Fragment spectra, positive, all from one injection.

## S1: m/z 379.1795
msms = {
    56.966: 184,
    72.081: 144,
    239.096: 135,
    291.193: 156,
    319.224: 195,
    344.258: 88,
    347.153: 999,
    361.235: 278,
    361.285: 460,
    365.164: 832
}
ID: Precursor loses CH4O to 347.153. By mass alone: 72.081 C4H10N+. No confident formula. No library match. The spectrum may be mixed. Retention 6.7 min. CE 40.

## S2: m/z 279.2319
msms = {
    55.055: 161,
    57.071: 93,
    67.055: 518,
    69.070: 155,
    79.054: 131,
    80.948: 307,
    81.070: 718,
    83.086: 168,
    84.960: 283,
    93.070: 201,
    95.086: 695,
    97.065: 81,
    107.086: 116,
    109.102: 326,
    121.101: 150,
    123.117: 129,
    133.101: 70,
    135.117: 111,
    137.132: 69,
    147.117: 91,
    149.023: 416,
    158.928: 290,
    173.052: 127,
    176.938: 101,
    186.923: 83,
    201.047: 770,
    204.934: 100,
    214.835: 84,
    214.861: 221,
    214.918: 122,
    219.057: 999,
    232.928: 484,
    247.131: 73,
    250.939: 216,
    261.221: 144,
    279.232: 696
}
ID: Composition C18H31O2+; not identified further. The spectrum may be mixed. Retention 6.6 min. CE 40.

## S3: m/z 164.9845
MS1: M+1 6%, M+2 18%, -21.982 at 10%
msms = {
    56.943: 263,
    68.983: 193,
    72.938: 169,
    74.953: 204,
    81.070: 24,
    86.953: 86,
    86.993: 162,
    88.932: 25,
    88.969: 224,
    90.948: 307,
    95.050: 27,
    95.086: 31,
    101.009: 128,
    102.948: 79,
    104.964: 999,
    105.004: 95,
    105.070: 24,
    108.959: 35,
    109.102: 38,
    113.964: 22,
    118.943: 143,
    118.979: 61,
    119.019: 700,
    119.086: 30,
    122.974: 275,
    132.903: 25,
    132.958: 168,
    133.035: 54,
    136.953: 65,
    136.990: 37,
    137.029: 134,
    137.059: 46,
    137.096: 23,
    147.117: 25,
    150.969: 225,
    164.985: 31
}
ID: Likely inorganic or metal-containing ion. Estimated probability 0.80. Retention 6.5 min. CE 40.

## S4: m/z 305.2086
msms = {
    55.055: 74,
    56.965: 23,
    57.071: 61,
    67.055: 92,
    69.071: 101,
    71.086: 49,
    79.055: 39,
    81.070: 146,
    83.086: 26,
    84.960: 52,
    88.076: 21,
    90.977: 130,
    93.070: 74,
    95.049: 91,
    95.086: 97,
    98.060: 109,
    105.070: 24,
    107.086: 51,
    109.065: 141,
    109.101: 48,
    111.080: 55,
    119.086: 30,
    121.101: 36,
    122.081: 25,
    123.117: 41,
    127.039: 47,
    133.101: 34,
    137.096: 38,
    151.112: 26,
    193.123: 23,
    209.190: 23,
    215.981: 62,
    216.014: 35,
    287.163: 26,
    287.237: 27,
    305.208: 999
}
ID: By mass alone: 123.117 C9H15+, 122.081 C4H12NO3+, 121.101 C9H13+, 109.101 C8H13+, 109.065 C7H9O+, 107.086 C8H11+, 105.070 C8H9+, 98.060 C5H8NO+, 95.086 C7H11+, 95.049 C6H7O+, 93.070 C7H9+, 88.076 C4H10NO+, 83.086 C6H11+, 81.070 C6H9+, 79.055 C6H7+, 71.086 C5H11+, 69.071 C5H9+, 67.055 C5H7+, 57.071 C4H9+, 55.055 C4H7+. No confident formula. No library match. The spectrum may be mixed. Retention 6.7 min. CE 40.

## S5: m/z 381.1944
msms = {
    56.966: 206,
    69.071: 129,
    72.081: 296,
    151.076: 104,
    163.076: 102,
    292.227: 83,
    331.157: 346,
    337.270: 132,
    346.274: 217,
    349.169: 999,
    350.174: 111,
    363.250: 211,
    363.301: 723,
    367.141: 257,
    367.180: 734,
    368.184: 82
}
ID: Precursor loses CH4O to 349.169. By mass alone: 72.081 C4H10N+, 69.071 C5H9+. No confident formula. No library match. The spectrum may be mixed. Retention 6.6 min. CE 40.

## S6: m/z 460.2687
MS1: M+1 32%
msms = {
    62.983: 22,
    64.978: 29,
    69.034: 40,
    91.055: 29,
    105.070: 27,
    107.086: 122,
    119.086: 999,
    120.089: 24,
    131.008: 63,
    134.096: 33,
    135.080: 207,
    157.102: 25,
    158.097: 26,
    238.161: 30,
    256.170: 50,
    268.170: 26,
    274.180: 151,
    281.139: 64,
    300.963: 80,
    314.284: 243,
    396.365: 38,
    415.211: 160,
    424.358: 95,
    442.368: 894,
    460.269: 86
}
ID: Precursor loses C2H7N to 415.211. By mass alone: 119.086 C9H11+, 107.086 C8H11+. No confident formula. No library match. Retention 6.7 min. CE 40.

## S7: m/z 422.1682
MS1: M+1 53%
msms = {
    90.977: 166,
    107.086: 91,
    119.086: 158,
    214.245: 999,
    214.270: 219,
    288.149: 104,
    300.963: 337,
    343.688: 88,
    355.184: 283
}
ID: By mass alone: 119.086 C9H11+, 107.086 C8H11+. No confident formula. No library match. Retention 6.7 min. CE 40.

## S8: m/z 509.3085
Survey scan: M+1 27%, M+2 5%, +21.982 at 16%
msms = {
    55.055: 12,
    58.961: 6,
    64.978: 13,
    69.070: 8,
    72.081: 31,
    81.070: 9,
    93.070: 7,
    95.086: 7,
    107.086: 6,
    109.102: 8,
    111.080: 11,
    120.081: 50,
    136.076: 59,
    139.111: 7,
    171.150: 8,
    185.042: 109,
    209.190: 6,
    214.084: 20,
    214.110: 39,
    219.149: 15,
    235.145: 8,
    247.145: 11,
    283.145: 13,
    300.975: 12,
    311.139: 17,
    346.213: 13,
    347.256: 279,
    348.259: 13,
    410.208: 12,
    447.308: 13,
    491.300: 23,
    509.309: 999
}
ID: Precursor loses C6H10O5 to 347.256. By mass alone: 120.081 C8H10N+, 72.081 C4H10N+. No confident formula. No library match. Retention 6.5 min. CE 40.

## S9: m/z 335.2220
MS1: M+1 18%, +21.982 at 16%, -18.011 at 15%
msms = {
    55.055: (361, "C4H7+"),
    64.978: 635,
    67.055: (730, "C5H7+"),
    69.071: (480, "C5H9+"),
    79.055: (233, "C6H7+"),
    81.071: (661, "C6H9+"),
    83.086: (267, "C6H11+"),
    90.977: 321,
    93.071: (543, "C7H9+"),
    95.086: (659, "C7H11+"),
    107.086: (372, "C8H11+"),
    109.101: (206, "C8H13+"),
    123.117: (270, "C9H15+"),
    145.980: 221,
    206.152: 353,
    218.870: 458,
    300.966: 431,
    308.903: 320,
    318.211: 999,
    319.227: 450,
    323.083: 310
}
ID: Composition C20H31O4+; not identified further. Estimated probability 0.94. Retention 6.8 min. CE 40.

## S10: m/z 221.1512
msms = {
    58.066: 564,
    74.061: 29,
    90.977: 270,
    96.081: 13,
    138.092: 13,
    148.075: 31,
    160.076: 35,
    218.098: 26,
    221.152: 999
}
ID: By mass alone: 74.061 C3H8NO+, 58.066 C3H8N+. No confident formula. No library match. The spectrum may be mixed. Retention 6.5 min. CE 40.

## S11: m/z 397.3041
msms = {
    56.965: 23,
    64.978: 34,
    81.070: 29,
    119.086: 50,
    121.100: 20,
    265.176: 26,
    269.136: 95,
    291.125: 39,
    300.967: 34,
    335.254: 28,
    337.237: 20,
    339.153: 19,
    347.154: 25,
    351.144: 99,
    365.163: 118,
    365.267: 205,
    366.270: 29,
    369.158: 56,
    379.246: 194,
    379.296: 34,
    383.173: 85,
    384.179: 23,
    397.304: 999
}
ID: Tentative composition C22H41N2O4+. This scan alone may not settle the call. The spectrum may be mixed. Retention 6.7 min. CE 40.

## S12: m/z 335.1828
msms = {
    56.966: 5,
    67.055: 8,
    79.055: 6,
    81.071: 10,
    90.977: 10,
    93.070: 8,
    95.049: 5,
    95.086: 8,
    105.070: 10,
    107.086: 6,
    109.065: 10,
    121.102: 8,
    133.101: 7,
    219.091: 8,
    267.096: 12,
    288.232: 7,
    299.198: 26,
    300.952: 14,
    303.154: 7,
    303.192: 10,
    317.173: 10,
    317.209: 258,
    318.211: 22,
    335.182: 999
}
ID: Tentative composition C17H28NaO5+. Possibly formed in the source. The spectrum may be mixed. Retention 6.5 min. CE 40.

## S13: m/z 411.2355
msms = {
    97.065: (919, "C6H9O+"),
    109.065: (999, "C7H9O+"),
    379.246: 453
}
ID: Tentative composition C20H36NaO7+. This ion alone may not settle the call. Estimated probability 0.68. The spectrum may be mixed. Retention 6.4 min. CE 40.

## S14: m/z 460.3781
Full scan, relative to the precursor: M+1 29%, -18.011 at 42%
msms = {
    107.082: 27,
    119.082: 250,
    119.092: 111,
    134.092: 25,
    135.076: 60,
    146.092: 26,
    158.092: 30,
    174.124: 20,
    186.123: 22,
    256.170: 40,
    268.166: 25,
    274.180: (160, "C17H24NO2+"),
    281.134: 25,
    286.176: 21,
    314.284: (260, "C22H36N+"),
    315.284: 21,
    342.311: 25,
    396.362: (67, "C28H46N+ (loss of CH2O2 + H2O)"),
    398.342: 21,
    415.212: 44,
    424.357: (110, "C29H46NO+ (loss of 2 H2O)"),
    442.368: (999, "C29H48NO2+ (loss of H2O)"),
    443.372: 103,
    460.379: (549, "C29H50NO3+ (precursor)")
}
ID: Ion C29H50NO3+, likely [M+H]+ of C29H49NO3; structure open. Estimated probability 0.75. Retention 6.7 min. CE 40.

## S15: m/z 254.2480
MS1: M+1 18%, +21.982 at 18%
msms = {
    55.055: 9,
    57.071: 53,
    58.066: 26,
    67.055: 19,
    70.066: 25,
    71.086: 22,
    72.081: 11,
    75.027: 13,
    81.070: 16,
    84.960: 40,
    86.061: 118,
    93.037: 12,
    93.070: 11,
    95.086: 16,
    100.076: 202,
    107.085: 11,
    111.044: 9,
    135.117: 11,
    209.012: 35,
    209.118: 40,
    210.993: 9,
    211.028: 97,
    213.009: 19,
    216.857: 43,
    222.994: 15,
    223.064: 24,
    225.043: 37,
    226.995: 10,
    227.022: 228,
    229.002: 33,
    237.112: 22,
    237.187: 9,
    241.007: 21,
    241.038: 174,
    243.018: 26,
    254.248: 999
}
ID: Ion C16H32NO+, likely [M+H]+ of C16H31NO; structure open. Retention 6.7 min. CE 40.

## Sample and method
Source: Triticum aestivum
Instrument: Thermo Q Exactive HF-X Orbitrap
Method: positive polarity, C18
Material: grain
Extract: 80% methanol
Strain: Zhengmai 7698
Run details: chromatography: Reversed phase; Thermo Hypersil GOLD C18 (100 x 2.1mm, 1.9um); cultivar: ZM7698
Dataset: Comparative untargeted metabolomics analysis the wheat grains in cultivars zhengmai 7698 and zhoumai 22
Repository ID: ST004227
